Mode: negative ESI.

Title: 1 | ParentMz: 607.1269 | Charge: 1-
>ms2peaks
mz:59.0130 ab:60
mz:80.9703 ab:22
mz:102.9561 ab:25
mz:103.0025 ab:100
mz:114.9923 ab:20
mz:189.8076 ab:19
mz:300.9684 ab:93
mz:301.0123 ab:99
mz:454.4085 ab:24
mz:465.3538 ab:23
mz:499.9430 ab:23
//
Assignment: No annotation. The spectrum may be mixed. RT = 1.8 min Collision energy 40.

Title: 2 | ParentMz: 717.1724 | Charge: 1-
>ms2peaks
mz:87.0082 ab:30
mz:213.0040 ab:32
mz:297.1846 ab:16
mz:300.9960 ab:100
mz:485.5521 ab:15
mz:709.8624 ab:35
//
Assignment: Ion formula probably C24H36F3O21-. Another ion of the same compound would help confirm this. RT = 1.8 min Collision energy 40.

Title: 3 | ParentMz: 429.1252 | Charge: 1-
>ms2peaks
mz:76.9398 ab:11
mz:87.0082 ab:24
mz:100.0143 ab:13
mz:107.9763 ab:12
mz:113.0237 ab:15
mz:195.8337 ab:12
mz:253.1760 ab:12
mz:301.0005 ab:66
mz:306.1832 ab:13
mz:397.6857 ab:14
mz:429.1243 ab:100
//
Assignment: Ion formula probably C15H25O14-. Much of the strong signal is not assigned to this ion. RT = 1.8 min Collision energy 40.

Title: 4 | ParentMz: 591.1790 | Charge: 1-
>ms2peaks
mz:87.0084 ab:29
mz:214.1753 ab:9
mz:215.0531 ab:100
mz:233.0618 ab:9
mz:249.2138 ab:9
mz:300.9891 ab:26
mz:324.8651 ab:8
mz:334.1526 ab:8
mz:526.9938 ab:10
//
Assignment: Ion formula probably C21H35O19-. This scan alone may not settle the call. Much of the strong signal is not assigned to this ion. RT = 1.8 min Collision energy 40.

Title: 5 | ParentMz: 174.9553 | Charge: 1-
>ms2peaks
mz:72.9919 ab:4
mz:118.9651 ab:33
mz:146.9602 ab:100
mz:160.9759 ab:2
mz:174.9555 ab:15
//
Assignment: Probably not a sample metabolite as such: calcium adduct ion, CaC3H3O6-. Confidence 0.89. RT = 1.8 min Collision energy 40.

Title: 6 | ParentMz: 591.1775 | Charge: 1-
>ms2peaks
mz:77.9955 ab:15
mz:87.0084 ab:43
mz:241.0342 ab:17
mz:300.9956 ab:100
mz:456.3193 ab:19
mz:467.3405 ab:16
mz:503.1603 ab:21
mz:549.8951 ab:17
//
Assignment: Ion formula probably C21H35O19-. This scan alone may not settle the call. Much of the strong signal is not assigned to this ion. RT = 1.8 min Collision energy 40.

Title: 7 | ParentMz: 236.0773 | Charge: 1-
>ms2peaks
mz:55.0184 ab:11 <C3H3O->
mz:59.0127 ab:10 <C2H3O2->
mz:71.0133 ab:30 <C3H3O2->
mz:74.0235 ab:100 <C2H4NO2->
mz:87.9242 ab:57
mz:88.0402 ab:36 <C3H6NO2->
mz:102.9486 ab:48
mz:103.9190 ab:98
mz:116.0354 ab:29 <C4H6NO3->
mz:129.0196 ab:13
mz:146.0448 ab:100 <C5H8NO4->
mz:146.9397 ab:34
mz:147.0298 ab:25 <C5H7O5->
mz:168.0299 ab:11 <C7H6NO4->
mz:190.9299 ab:12
mz:236.0771 ab:65 <C8H14NO7- (precursor)>
//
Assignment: Composition C8H14NO7-; not identified further. This scan alone may not settle the call. Confidence 0.97. The spectrum may be mixed. RT = 1.8 min Collision energy 40.

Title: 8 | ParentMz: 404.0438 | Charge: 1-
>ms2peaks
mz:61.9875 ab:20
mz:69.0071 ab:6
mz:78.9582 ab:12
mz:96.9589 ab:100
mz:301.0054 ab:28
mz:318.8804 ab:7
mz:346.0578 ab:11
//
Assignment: Reads as inorganic or metal-containing ion. This scan alone may not settle the call. Confidence 0.78. RT = 1.8 min Collision energy 40.

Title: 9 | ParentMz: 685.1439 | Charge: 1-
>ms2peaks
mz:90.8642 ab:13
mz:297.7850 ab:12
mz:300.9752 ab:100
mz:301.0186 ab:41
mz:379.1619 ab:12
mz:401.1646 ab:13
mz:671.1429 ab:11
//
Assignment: Ion formula probably C32H29O17-. This scan alone may not settle the call. Much of the strong signal is not assigned to this ion. RT = 1.8 min Collision energy 40.

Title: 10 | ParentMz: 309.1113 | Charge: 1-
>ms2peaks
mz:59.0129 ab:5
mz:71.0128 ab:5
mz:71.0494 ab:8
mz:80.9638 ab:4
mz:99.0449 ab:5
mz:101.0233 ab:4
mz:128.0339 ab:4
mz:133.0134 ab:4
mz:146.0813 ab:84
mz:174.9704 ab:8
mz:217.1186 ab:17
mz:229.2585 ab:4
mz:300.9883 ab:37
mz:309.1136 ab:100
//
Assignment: Unknown. RT = 1.8 min Collision energy 40.

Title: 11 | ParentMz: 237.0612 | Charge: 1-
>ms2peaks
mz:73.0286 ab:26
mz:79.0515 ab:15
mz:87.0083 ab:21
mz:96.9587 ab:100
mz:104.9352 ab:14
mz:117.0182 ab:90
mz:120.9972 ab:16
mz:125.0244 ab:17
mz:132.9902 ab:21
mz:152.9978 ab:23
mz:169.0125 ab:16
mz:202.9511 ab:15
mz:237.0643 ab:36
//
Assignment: Ion formula probably C8H13O8-. Another ion of the same compound would help confirm this. RT = 1.8 min Collision energy 40.

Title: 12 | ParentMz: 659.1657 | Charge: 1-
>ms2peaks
mz:68.0815 ab:7
mz:71.0129 ab:9 <C3H3O2->
mz:115.0038 ab:12 <C4H3O4->
mz:133.0150 ab:37
mz:136.9864 ab:37
mz:154.9969 ab:23
mz:166.0181 ab:9
mz:215.1433 ab:10 <C15H19O->
mz:215.1638 ab:100 <C12H23O3->
mz:300.9802 ab:26 <C8H6NaO11->
//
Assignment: Ion formula probably C22H36NaO21-. Another ion of the same compound would help confirm this. Confidence 0.53. RT = 1.8 min Collision energy 40.

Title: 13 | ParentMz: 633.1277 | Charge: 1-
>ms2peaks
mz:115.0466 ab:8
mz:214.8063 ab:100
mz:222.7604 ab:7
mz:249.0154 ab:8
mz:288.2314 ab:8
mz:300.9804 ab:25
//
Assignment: Reads as inorganic or metal-containing ion. Confidence 0.65. RT = 1.8 min Collision energy 40.

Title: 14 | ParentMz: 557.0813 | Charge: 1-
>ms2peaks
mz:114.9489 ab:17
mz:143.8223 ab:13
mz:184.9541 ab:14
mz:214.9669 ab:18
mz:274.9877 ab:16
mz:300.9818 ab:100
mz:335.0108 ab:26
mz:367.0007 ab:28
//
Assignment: Reads as inorganic or metal-containing ion. Confidence 0.80. RT = 1.8 min Collision energy 40.

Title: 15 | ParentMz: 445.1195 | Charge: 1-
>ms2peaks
mz:59.0131 ab:74 <C2H3O2->
mz:71.0130 ab:16 <C3H3O2->
mz:89.0239 ab:19 <C3H5O3->
mz:103.0023 ab:100 <C3H3O4->
mz:214.0889 ab:15
mz:214.1236 ab:51
mz:214.1634 ab:84
mz:214.1998 ab:16
mz:300.9727 ab:17
mz:301.0063 ab:21
//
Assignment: Ion formula probably C15H25O15-. Confidence 0.79. RT = 1.8 min Collision energy 40.

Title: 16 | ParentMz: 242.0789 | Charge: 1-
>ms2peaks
mz:78.9578 ab:93 <O3P->
mz:96.9598 ab:12
mz:96.9689 ab:12 <H2O4P->
mz:103.9196 ab:17
mz:109.0402 ab:16
mz:127.0509 ab:12
mz:151.9413 ab:9
mz:152.9960 ab:8
mz:153.9029 ab:8
mz:168.0426 ab:37 <C4H11NO4P->
mz:201.8244 ab:7
mz:242.0797 ab:100 <C7H17NO6P- (precursor)>
//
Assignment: Composition C7H17NO6P-; not identified further. This scan alone may not settle the call. Confidence 0.95. RT = 1.8 min Collision energy 40.

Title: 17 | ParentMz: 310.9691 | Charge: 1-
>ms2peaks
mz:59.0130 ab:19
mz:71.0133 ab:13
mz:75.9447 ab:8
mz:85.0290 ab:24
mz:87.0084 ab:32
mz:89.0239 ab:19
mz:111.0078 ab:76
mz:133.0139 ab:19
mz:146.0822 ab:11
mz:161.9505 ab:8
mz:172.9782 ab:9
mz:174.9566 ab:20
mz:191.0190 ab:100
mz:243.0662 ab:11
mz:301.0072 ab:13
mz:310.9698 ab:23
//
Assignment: Unassigned. The spectrum may be mixed. RT = 1.8 min Collision energy 40.

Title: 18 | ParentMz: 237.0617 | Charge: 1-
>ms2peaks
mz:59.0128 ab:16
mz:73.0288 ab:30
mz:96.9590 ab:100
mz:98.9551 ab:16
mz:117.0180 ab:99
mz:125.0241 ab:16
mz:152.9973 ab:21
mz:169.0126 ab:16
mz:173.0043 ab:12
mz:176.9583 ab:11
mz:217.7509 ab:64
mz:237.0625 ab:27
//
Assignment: Ion formula probably C8H13O8-. Another ion of the same compound would help confirm this. Much of the strong signal is not assigned to this ion. The spectrum may be mixed. RT = 1.9 min Collision energy 40.

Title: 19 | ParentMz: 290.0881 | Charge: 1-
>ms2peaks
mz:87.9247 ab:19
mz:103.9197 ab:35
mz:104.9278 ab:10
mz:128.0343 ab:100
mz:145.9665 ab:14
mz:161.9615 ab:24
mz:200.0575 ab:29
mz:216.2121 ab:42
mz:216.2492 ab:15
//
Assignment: Ion formula probably C11H16NO8-. RT = 1.9 min Collision energy 40.

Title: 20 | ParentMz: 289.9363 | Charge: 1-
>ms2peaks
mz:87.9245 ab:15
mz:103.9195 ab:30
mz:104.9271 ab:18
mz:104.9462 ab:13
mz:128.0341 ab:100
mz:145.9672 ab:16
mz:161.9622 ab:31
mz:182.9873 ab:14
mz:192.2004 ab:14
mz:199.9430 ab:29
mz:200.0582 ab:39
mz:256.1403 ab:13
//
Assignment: Reads as inorganic or metal-containing ion. Confidence 0.80. RT = 1.9 min Collision energy 40.

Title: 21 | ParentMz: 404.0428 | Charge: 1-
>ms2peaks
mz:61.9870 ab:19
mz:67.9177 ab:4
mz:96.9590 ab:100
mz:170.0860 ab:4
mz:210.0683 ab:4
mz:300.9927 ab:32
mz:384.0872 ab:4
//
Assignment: Reads as inorganic or metal-containing ion. This scan alone may not settle the call. Confidence 0.78. RT = 1.9 min Collision energy 40.

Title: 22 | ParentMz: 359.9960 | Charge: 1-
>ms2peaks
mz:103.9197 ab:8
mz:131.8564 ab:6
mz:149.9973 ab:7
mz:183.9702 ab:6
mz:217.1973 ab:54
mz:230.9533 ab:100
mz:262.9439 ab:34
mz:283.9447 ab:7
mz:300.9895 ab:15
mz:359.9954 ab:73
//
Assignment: Reads as inorganic or metal-containing ion. Confidence 0.80. RT = 1.9 min Collision energy 40.

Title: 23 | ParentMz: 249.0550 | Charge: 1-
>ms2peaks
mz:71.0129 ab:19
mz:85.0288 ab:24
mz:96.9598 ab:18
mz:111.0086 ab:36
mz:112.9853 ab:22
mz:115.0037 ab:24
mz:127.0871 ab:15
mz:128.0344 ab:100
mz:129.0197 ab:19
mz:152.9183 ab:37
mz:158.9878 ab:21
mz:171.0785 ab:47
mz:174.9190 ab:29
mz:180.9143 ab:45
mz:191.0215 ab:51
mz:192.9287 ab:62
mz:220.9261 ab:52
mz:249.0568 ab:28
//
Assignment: C8H13N2O5S-; most likely C8H14N2O5S as [M-H]-. No structure assigned. The spectrum may be mixed. RT = 1.9 min Collision energy 40.

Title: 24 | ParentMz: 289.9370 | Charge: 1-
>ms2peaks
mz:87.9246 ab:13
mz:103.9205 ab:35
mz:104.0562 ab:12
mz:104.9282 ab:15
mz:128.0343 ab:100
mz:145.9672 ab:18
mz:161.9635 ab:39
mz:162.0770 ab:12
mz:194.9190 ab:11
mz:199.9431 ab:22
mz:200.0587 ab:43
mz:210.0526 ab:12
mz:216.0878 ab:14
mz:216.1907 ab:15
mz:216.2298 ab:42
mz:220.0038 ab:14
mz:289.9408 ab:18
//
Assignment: Reads as inorganic or metal-containing ion. Confidence 0.80. RT = 1.9 min Collision energy 40.

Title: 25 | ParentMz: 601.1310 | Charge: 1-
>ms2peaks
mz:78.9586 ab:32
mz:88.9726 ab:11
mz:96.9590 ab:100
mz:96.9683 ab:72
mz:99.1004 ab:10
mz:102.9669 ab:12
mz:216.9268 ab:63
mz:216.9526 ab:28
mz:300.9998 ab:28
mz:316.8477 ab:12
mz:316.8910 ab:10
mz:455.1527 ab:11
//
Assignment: Reads as inorganic or metal-containing ion. Confidence 0.80. RT = 1.9 min Collision energy 40.

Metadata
Organism or sample type: Triticum aestivum
Mass spectrometer: Thermo Q Exactive HF-X Orbitrap
Study design: Two high-quality wheat cultivars with different processing quality were compared by untargeted metabolomics of mature grains. The design compares cultivar ZM7698 with ZM22 (the control), with six replicates each, in positive and negative ionisation modes.
Sample metadata: material: grain; extract: 80% methanol; method: negative polarity, C18; strain: Zhoumai 22; sample source: wheat grains
Dataset: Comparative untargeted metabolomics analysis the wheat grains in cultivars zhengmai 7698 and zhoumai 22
